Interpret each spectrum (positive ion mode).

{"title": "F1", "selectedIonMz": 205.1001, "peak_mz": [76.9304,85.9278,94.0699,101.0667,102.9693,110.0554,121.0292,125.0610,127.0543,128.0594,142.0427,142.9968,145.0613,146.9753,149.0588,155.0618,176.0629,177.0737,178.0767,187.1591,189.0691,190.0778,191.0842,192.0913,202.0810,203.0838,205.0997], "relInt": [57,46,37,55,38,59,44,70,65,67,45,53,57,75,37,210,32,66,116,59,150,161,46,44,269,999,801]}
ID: Tentative composition C16H13+. This scan alone may not settle the call. RT 225 s.

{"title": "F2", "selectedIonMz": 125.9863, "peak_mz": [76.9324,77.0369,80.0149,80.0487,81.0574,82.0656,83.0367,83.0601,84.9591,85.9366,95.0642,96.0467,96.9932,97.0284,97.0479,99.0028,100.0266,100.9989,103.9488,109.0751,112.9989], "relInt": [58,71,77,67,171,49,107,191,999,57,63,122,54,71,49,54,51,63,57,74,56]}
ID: No annotation. RT 279 s.

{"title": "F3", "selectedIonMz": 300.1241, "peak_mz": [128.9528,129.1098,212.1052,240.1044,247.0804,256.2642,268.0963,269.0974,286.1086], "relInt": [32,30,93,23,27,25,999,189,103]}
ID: Candidate ion formulas, none certain: C17H18NO4+ (43% of fragment height). The first would be C17H17NO4 as [M+H]+. Under C17H18NO4+: fragments: 286.1086 C16H16NO4+, 268.0963 C16H14NO3+. RT 287 s.

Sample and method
MS platform: maXis
Run type: pooled QC
Method: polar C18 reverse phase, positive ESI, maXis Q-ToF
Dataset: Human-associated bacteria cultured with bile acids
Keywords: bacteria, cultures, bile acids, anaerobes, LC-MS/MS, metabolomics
